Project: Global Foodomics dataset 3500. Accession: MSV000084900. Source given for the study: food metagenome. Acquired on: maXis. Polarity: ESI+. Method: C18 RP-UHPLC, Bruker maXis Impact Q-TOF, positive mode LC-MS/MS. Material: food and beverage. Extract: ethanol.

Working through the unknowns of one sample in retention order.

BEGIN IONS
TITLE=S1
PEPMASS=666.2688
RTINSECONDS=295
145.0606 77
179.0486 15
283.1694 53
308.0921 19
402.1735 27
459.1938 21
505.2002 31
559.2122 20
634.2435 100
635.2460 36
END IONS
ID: Neutral losses: CH4O to 634.2435. By mass alone: 145.0606 C5H9N2O3+. No formula scored well. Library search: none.

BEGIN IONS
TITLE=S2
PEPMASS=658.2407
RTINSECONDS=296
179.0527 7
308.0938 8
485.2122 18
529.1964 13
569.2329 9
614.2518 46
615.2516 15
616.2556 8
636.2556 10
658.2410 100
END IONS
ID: Neutral losses: CO2 to 614.2518, C5H7NO3 to 529.1964. No formula scored well. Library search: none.

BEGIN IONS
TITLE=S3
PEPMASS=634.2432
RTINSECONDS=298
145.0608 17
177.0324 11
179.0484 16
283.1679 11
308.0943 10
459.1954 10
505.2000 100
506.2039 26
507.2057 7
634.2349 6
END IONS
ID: Neutral losses: C5H7NO3 to 505.2000. By mass alone: 145.0608 C5H9N2O3+. No formula scored well. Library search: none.

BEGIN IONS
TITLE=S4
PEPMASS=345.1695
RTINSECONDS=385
189.0555 19 C11H9O3+
215.1061 14 C14H15O2+
231.1009 100 C14H15O3+
239.1076 11 C16H15O2+
241.1219 12 C16H17O2+
257.1152 19
257.1529 15 C17H21O2+
275.0898 15
299.1666 36
345.1711 33 precursor
END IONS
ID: [M+H]+ of C20H24O5; best candidate, uncertain: Galdosol, CC(C)c1cc2c(c(O)c1O)C13CCCC(C)(C)C1C(OC3=O)C2=O. Likely class: Prenol lipids.
Ranked candidates for C20H24O5 [M+H]+: Galdosol, CC(C)c1cc2c(c(O)c1O)C13CCCC(C)(C)C1C(OC3=O)C2=O (0.62); CC(C)c1cc2c(c(O)c1O)C13CCCC(C)(C)C1C(=O)C2OC3=O (0.11); rosmadial, CC(C)c1cc(C=O)c2c(c1O)OC(=O)C21CCCC(C)(C)C1C=O (0.09); none of these (0.18)

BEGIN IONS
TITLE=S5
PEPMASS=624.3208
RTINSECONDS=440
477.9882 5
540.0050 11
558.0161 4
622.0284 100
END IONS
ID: Best ion formula, uncertain: C28H50NO14+. The call may need more than this one scan. Much of the strong signal is not assigned to this ion.

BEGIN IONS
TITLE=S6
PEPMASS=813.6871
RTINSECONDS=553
86.0975 6 C5H12N+
146.9828 8
184.0736 100 C5H15NO4P+
185.0742 6
207.9966 5
279.2668 5
341.3090 5
611.5450 5
633.5117 7
757.5186 17
END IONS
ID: C47H94N2O6P+; most likely C47H93N2O6P as [M+H]+. No structure assigned. Likely class: Sphingolipids. A better scan would help confirm this.

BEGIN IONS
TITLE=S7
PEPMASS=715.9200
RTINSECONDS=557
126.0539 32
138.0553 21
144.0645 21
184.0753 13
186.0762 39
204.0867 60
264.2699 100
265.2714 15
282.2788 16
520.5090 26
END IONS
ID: By mass alone: 138.0553 C7H8NO2+. No formula scored well. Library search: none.

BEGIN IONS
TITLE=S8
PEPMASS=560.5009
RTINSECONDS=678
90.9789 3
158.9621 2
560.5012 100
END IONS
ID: Likely the lipid Cer 34:1;O2 (C34H67NO3, [M+Na]+). Another ion of the same compound would help confirm this.

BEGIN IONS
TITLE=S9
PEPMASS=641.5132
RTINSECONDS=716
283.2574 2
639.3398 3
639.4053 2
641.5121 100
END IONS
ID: Best ion formula, uncertain: C39H70NaO5+. A better scan would help confirm this.

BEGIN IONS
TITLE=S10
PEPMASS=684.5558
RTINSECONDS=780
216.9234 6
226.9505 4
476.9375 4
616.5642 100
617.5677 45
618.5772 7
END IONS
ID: Likely inorganic or metal-containing ion.

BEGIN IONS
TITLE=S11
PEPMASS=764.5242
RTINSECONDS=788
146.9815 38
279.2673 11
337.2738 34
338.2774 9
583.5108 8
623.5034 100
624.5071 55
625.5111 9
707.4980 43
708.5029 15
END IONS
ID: Composition C43H75NO8P+; not identified further. A better scan would help confirm this.
